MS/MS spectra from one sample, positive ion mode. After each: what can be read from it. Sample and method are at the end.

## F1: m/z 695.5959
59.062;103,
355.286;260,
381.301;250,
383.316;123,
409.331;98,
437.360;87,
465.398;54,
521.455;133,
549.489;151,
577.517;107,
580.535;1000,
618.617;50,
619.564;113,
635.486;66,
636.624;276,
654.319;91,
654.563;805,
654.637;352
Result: Tentative composition C41H79N2O6+. This ion alone may not settle the call. RT = 507 s.
Peak formulas, by exact mass: 654.563 C39H76NO6+ (C2H3N lost); 580.535 C39H68N2O+•; 549.489 C35H65O4+ (C6H14N2O2 lost); 437.360 C22H49N2O6+; 409.331 C25H45O4+; 383.316 C23H43O4+; 381.301 C23H41O4+; 355.286 C21H39O4+

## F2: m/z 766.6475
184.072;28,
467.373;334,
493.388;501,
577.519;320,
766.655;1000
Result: Tentative composition C46H88NO7+. RT = 509 s.
Peak formulas, by exact mass: 766.655 C46H88NO7+ precursor; 577.519 C37H69O4+ (C9H19NO3 lost); 493.388 C30H53O5+; 467.373 C28H51O5+

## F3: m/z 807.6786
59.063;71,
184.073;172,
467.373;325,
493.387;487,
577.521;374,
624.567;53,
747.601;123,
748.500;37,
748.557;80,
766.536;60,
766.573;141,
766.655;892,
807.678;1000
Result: Tentative composition C48H91N2O7+. This ion alone may not settle the call. RT = 510 s.
Peak formulas, by exact mass: 807.678 C48H91N2O7+ precursor; 766.655 C46H88NO7+ (C2H3N lost); 747.601 C45H81NO7+•; 577.521 C37H69O4+; 467.373 C28H51O5+; 184.073 C9H12O4+•

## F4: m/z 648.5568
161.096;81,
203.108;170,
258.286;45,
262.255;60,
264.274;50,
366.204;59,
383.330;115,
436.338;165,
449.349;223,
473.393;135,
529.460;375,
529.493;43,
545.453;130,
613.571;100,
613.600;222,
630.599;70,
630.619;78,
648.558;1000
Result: Tentative composition C40H74NO5+. RT = 538 s

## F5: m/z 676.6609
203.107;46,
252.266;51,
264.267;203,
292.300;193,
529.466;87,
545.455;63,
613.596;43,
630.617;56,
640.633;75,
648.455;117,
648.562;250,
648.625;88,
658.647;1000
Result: Probably Cer 44:2;O2, C44H85NO3, as [M+H]+. RT = 538 s.
Peak formulas, by exact mass: 658.647 C44H84NO2+ (H2O lost); 630.617 C42H80NO2+ (C2H6O lost); 613.596 C42H77O2+ (C2H9NO lost); 292.300 C20H38N+; 264.267 C18H34N+

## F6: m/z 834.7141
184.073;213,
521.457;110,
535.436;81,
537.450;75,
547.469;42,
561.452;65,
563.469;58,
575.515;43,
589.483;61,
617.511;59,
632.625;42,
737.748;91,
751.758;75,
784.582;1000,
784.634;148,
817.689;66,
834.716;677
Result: Tentative composition C51H96NO7+. The call may need more than this one scan. RT = 539 s

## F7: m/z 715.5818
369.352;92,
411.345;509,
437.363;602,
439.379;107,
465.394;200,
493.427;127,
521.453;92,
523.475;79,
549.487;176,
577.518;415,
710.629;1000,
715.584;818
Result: Tentative composition C43H80NaO6+. RT = 557 s.
Peak formulas, by exact mass: 715.584 C43H80NaO6+ precursor; 523.475 C33H63O4+ (C10H17NaO2 lost); 521.453 C31H62NaO4+ (C12H18O2 lost); 369.352 C27H45+

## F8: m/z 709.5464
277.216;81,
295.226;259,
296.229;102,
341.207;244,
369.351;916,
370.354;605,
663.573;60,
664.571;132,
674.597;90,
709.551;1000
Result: Candidate ion formulas, none certain: C37H78N2O8P+, score 0.12. RT = 571 s

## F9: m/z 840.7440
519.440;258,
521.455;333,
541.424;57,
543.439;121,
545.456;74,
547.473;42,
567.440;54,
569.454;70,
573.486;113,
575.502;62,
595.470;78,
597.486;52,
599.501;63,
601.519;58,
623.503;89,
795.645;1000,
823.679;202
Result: Tentative composition C54H98NO5+. RT = 582 s

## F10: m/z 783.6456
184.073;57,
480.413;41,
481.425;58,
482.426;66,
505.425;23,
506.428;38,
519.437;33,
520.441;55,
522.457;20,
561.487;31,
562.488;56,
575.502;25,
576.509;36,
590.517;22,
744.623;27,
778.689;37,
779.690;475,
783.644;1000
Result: Tentative composition C48H88NaO6+. RT = 586 s

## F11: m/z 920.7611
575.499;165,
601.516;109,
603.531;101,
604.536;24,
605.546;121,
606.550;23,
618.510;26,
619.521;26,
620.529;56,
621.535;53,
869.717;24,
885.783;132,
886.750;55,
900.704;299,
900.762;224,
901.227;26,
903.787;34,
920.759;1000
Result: Tentative composition C59H100NO6+. What was isolated is the M+2 isotope of that ion. RT = 587 s

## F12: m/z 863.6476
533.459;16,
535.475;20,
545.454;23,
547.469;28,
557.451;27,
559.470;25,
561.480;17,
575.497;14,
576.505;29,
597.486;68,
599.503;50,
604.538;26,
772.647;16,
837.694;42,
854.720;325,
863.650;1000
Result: Tentative composition C53H92KO6+. This ion alone may not settle the call. RT = 589 s

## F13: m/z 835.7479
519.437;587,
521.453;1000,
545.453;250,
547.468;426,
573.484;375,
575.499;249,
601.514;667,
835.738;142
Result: Tentative composition C51H99N2O6+. RT = 596 s.
Peak formulas, by exact mass: 601.514 C34H69N2O6+; 575.499 C32H67N2O6+; 573.484 C32H65N2O6+; 547.468 C30H63N2O6+; 545.453 C30H61N2O6+; 521.453 C28H61N2O6+; 519.437 C28H59N2O6+

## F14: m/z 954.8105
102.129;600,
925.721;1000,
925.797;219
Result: Tentative composition C60H108NO7+. RT = 605 s

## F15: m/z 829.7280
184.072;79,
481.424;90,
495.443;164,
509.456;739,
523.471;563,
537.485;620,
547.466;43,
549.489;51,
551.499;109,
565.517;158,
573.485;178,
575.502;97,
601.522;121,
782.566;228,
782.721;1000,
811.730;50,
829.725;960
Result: Ion C53H97O6+, likely [M+H]+ of C53H96O6; structure open. Likely class: Glycerolipids. RT = 614 s.
Peak formulas, by exact mass: 829.725 C53H97O6+ precursor; 782.721 C52H94O4+•; 601.522 C39H69O4+; 575.502 C37H67O4+; 573.485 C37H65O4+; 565.517 C36H69O4+; 549.489 C35H65O4+; 537.485 C34H65O4+; 523.471 C33H63O4+; 509.456 C32H61O4+; 495.443 C31H59O4+; 481.424 C30H57O4+

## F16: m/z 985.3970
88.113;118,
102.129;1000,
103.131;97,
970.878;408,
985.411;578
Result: Low-mass fragments fit 102.129 C6H16N+, 88.113 C5H14N+. RT = 633 s

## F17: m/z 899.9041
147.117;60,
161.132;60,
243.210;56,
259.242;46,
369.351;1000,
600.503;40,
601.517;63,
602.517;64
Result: Low-mass fragments fit 161.132 C12H17+, 147.117 C11H15+. RT = 643 s

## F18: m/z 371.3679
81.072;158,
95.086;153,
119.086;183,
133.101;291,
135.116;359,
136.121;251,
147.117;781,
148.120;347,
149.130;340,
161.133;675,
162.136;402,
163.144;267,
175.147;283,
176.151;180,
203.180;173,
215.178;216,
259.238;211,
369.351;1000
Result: Candidate ion formulas, none certain: C27H47+, score 0.52. Assuming C27H47+: assigned ions: 215.178 C16H23+, 203.180 C15H23+, 175.147 C13H19+, 161.133 C12H17+, 147.117 C11H15+, 135.116 C10H15+, 133.101 C10H13+, 119.086 C9H11+, 95.086 C7H11+. RT = 647 s

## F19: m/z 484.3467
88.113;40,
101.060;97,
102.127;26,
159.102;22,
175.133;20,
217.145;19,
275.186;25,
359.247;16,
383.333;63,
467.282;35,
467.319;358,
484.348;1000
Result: Mass differences fit NH3 to 467.319. Candidate ion formulas, none certain: C27H50NO4S+, score 0.61. Assuming C27H50NO4S+: fragments: 467.319 C27H47O4S+, 217.145 C11H21O4+, 175.133 C9H19O3+, 159.102 C8H15O3+, 101.060 C5H9O2+. RT = 697 s

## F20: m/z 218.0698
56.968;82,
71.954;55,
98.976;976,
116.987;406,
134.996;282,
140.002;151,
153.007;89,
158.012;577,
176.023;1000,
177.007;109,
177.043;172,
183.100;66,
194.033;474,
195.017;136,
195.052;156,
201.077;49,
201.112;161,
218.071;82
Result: Reads as calcium adduct ion (CaC7H16NO4+). RT = 888 s

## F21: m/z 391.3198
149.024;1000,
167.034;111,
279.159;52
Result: Tentative composition C25H43O3+. The call may need more than this one scan. RT = 998 s

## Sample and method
Run details: run type: pooled QC
Data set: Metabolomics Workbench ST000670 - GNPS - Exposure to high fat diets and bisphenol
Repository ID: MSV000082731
